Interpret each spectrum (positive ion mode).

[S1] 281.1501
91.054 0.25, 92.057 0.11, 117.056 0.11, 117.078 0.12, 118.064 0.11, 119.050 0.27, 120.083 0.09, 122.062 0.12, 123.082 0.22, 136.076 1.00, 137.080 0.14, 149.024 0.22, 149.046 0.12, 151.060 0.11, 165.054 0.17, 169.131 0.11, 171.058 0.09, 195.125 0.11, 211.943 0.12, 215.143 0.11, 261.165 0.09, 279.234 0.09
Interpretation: Likely Tyrosyl-Valine, CC(C)C(NC(=O)C(N)Cc1ccc(O)cc1)C(=O)O or a close isomer (C14H20N2O4, [M+H]+). Likely class: Carboxylic acids and derivatives. This scan alone may not settle the call. tR 40 s.
Chance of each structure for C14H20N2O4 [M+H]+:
Tyrosyl-Valine, CC(C)C(NC(=O)C(N)Cc1ccc(O)cc1)C(=O)O, p=29%
Val-Tyr, CC(C)C(N)C(=O)NC(Cc1ccc(O)cc1)C(=O)O, p=6%
2-(5-aminopentanoylamino)-3-(4-hydroxyphenyl)propanoic acid, NCCCCC(=O)NC(Cc1ccc(O)cc1)C(=O)O, p=4%
none of these, p=61%
Peak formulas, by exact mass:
m/z 91.054 C7H7+
m/z 117.056 C5H9O3+
m/z 118.064 C8H8N+
m/z 119.050 C8H7O+
m/z 123.082 C8H11O+
m/z 136.076 C8H10NO+
m/z 149.024 C8H5O3+
m/z 165.054 C9H9O3+

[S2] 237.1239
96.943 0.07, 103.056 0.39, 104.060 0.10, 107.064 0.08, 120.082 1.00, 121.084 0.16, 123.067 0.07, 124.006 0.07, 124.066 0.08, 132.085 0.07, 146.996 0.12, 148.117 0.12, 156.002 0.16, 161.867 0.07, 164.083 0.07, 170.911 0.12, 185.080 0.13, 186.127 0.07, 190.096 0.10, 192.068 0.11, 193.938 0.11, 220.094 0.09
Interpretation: Ion C12H17N2O3+, likely [M+H]+ of C12H16N2O3; structure open. tR 43 s.
Peak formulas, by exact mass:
m/z 103.056 C8H7+
m/z 120.082 C8H10N+
m/z 192.068 C10H10NO3+ (C2H7N lost)
m/z 220.094 C12H14NO3+ (NH3 lost)

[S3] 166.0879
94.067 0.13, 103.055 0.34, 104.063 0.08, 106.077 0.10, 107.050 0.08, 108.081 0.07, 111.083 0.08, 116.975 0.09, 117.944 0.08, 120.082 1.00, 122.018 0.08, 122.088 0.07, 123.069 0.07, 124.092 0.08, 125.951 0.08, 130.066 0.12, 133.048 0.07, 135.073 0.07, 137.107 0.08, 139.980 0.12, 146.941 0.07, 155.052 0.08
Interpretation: Ion C9H12NO2+, likely [M+H]+ of C9H11NO2; structure open. tR 43 s.
Peak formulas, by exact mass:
m/z 94.067 C6H8N+ (C3H4O2 lost)
m/z 103.055 C8H7+ (CH5NO2 lost)
m/z 107.050 C7H7O+ (C2H5NO lost)
m/z 108.081 C7H10N+ (C2H2O2 lost)
m/z 120.082 C8H10N+ (CH2O2 lost)
m/z 130.066 C9H8N+ (2 H2O lost)

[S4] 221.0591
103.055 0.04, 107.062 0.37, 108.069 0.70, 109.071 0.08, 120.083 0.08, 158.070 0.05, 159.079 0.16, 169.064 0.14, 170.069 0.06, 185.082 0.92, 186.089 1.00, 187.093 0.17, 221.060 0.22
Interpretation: Ion C10H10ClN4+, likely [M+H]+ of C10H9ClN4; structure open. This scan alone may not settle the call. tR 54 s.
Chance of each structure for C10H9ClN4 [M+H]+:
4-N-(6-chloropyridazin-3-yl)benzene-1,4-diamine, Nc1ccc(Nc2ccc(Cl)nn2)cc1, p=26%
4-N-(5-chloropyrimidin-2-yl)benzene-1,4-diamine, Nc1ccc(Nc2ncc(Cl)cn2)cc1, p=4%
Nc1ccc(Nc2nccc(Cl)n2)cc1 (in silico), p=3%
none of these, p=67%
Peak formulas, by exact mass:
m/z 103.055 C8H7+
m/z 107.062 C6H7N2+
m/z 120.083 C8H10N+
m/z 158.070 C9H8N3+ (CH2ClN lost)
m/z 185.082 C10H9N4+ (HCl lost)
m/z 221.060 C10H10ClN4+ (precursor)

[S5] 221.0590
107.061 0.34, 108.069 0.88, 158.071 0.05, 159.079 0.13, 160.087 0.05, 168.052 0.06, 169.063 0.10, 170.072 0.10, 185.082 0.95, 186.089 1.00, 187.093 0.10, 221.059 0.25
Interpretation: Ion C10H10ClN4+, likely [M+H]+ of C10H9ClN4; structure open. This scan alone may not settle the call. tR 58 s.
Chance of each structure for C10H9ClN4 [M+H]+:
4-N-(6-chloropyridazin-3-yl)benzene-1,4-diamine, Nc1ccc(Nc2ccc(Cl)nn2)cc1, p=26%
4-N-(5-chloropyrimidin-2-yl)benzene-1,4-diamine, Nc1ccc(Nc2ncc(Cl)cn2)cc1, p=4%
Nc1ccc(Nc2nccc(Cl)n2)cc1 (in silico), p=3%
none of these, p=67%
Peak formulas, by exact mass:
m/z 107.061 C6H7N2+
m/z 158.071 C9H8N3+ (CH2ClN lost)
m/z 160.087 C9H10N3+ (CClN lost)
m/z 170.072 C10H8N3+ (H2ClN lost)
m/z 185.082 C10H9N4+ (HCl lost)
m/z 221.059 C10H10ClN4+ (precursor)

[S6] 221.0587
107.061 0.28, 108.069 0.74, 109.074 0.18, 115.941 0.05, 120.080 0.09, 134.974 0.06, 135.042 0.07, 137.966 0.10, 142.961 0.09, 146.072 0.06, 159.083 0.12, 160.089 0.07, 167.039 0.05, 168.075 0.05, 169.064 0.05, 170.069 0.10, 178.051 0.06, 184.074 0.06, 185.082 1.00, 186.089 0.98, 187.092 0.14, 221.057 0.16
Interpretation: Ion C10H10ClN4+, likely [M+H]+ of C10H9ClN4; structure open. This scan alone may not settle the call. tR 66 s.
Chance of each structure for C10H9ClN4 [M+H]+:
4-N-(6-chloropyridazin-3-yl)benzene-1,4-diamine, Nc1ccc(Nc2ccc(Cl)nn2)cc1, p=26%
4-N-(5-chloropyrimidin-2-yl)benzene-1,4-diamine, Nc1ccc(Nc2ncc(Cl)cn2)cc1, p=4%
Nc1ccc(Nc2nccc(Cl)n2)cc1 (in silico), p=3%
none of these, p=67%
Peak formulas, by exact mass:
m/z 107.061 C6H7N2+
m/z 120.080 C8H10N+
m/z 146.072 C8H8N3+ (C2H2ClN lost)
m/z 167.039 C8H8ClN2+ (C2H2N2 lost)
m/z 170.069 C10H8N3+ (H2ClN lost)
m/z 185.082 C10H9N4+ (HCl lost)
m/z 221.057 C10H10ClN4+ (precursor)

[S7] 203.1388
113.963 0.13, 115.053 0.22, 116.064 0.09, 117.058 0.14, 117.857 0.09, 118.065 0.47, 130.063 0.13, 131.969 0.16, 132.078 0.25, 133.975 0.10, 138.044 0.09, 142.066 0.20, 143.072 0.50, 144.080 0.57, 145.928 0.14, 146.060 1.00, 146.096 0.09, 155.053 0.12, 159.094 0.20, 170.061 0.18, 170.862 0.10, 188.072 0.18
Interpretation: Composition C9H19N2O3+; not identified further. Some main peaks are unassigned, so the spectrum may be mixed. tR 72 s.

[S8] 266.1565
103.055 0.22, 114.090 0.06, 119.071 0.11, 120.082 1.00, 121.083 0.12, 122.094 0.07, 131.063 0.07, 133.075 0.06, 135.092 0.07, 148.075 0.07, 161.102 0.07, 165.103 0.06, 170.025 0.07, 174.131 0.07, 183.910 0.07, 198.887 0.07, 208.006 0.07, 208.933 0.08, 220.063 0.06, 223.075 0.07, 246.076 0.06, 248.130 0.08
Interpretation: Formula candidates: C18H20NO+ 0.28; C15H24NOS+ 0.15. tR 90 s.

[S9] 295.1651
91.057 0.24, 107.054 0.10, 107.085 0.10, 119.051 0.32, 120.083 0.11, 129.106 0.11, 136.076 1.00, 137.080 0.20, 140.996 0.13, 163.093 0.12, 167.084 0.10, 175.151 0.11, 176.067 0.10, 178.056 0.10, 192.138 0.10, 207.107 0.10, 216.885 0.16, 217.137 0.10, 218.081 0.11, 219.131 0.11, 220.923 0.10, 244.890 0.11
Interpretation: Tentative composition C15H23N2O4+. tR 105 s.

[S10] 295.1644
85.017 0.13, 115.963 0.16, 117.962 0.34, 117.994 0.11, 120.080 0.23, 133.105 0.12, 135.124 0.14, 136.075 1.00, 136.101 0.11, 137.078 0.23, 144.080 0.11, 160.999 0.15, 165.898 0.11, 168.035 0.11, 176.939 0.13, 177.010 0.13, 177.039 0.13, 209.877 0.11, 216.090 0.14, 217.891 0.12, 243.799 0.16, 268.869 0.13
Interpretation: Tentative composition C15H23N2O4+. This scan alone may not settle the call. Some main peaks are unassigned, so the spectrum may be mixed. tR 111 s.

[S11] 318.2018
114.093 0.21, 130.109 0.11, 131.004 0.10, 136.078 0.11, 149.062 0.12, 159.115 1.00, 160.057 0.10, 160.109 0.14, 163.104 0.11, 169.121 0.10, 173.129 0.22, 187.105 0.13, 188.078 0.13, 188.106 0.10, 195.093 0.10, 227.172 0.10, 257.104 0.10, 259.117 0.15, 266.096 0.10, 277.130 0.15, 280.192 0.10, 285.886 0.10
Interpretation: Tentative composition C14H28N3O5+. This scan alone may not settle the call. tR 141 s.
Chance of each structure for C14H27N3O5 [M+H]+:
Ser-Val-Leu, CC(C)CC(NC(=O)C(NC(=O)C(N)CO)C(C)C)C(=O)O, p=5%
Val-Ser-Ile, CCC(C)C(NC(=O)C(CO)NC(=O)C(N)C(C)C)C(=O)O, p=5%
Ser-Val-Ile, CCC(C)C(NC(=O)C(NC(=O)C(N)CO)C(C)C)C(=O)O, p=4%
none of these, p=86%
Peak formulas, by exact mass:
m/z 114.093 C6H12NO+
m/z 149.062 C9H9O2+
m/z 159.115 C7H15N2O2+
m/z 169.121 C10H17O2+
m/z 173.129 C8H17N2O2+
m/z 188.106 C12H14NO+

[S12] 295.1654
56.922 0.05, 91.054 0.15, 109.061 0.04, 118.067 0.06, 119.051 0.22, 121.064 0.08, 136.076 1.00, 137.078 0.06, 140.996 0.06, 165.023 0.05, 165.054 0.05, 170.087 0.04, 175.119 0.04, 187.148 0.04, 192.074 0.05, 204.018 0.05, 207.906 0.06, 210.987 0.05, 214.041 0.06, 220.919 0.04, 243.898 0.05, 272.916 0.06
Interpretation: Ion C15H23N2O4+, likely [M+H]+ of C15H22N2O4; structure open. Likely class: Carboxylic acids and derivatives. tR 143 s.
Peak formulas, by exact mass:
m/z 91.054 C7H7+
m/z 109.061 C2H9N2O3+
m/z 119.051 C8H7O+
m/z 121.064 C8H9O+
m/z 136.076 C8H10NO+
m/z 165.054 C9H9O3+
m/z 187.148 C14H19+

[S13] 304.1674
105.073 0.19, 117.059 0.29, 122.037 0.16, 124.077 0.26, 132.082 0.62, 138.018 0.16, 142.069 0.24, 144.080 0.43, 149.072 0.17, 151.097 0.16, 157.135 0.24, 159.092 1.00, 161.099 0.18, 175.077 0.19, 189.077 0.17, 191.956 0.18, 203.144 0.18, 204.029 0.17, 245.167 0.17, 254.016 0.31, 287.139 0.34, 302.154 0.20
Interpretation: Tentative composition C16H22N3O3+. This scan alone may not settle the call. tR 170 s.
Chance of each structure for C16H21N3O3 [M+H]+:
tryptophylvaline, CC(C)C(NC(=O)C(N)Cc1c[nH]c2ccccc12)C(=O)O, p=6%
NC(Cc1c[nH]c2ccccc12)C(=O)N1CCCC1C(O)O, p=4%
Val-trp, CC(C)C(N)C(=O)NC(Cc1c[nH]c2ccccc12)C(=O)O, p=3%
none of these, p=87%
Peak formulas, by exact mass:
m/z 124.077 C7H10NO+
m/z 132.082 C9H10N+
m/z 138.018 C6H4NO3+
m/z 144.080 C10H10N+
m/z 149.072 C8H9N2O+
m/z 157.135 C8H17N2O+
m/z 159.092 C10H11N2+
m/z 175.077 C11H11O2+
m/z 203.144 C14H19O+
m/z 245.167 C15H21N2O+ (CHNO2 lost)
m/z 287.139 C16H19N2O3+ (NH3 lost)

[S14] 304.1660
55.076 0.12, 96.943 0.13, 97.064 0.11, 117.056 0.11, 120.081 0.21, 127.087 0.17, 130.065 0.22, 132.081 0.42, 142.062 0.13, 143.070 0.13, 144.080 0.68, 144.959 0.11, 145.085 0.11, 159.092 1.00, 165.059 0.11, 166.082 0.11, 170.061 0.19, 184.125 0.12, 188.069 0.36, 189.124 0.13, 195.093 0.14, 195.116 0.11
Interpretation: Tentative composition C16H22N3O3+. tR 171 s.
Chance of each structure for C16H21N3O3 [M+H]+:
tryptophylvaline, CC(C)C(NC(=O)C(N)Cc1c[nH]c2ccccc12)C(=O)O, p=30%
none of these, p=70%
Peak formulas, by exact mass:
m/z 97.064 C6H9O+
m/z 117.056 C5H9O3+
m/z 120.081 C8H10N+
m/z 127.087 C6H11N2O+
m/z 130.065 C9H8N+
m/z 132.081 C9H10N+
m/z 142.062 C5H8N3O2+
m/z 143.070 C7H11O3+
m/z 144.080 C10H10N+
m/z 159.092 C10H11N2+
m/z 170.061 C11H8NO+
m/z 188.069 C11H10NO2+
m/z 189.124 C8H17N2O3+
m/z 195.093 C13H11N2+
m/z 195.116 C15H15+

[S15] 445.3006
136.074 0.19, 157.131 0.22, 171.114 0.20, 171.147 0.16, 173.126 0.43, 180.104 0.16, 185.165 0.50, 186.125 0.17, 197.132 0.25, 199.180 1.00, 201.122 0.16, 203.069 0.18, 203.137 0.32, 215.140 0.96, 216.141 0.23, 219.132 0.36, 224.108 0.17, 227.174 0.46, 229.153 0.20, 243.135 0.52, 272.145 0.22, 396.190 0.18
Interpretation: Ion C21H41N4O6+, likely [M+H]+ of C21H40N4O6; structure open. This scan alone may not settle the call. tR 205 s.
Peak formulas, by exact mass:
m/z 171.114 C8H15N2O2+
m/z 171.147 C9H19N2O+
m/z 185.165 C10H21N2O+
m/z 197.132 C15H17+
m/z 199.180 C11H23N2O+
m/z 201.122 C9H17N2O3+
m/z 203.137 C9H19N2O3+
m/z 215.140 C10H19N2O3+
m/z 219.132 C9H19N2O4+
m/z 224.108 C15H14NO+
m/z 227.174 C12H23N2O2+
m/z 229.153 C11H21N2O3+
m/z 243.135 C11H19N2O4+

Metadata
Organism or sample type: Homo sapiens
Mass spectrometer: maXis
Study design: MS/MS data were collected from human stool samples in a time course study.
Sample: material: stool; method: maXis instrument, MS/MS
Study: Human Stool Study from Human Stool
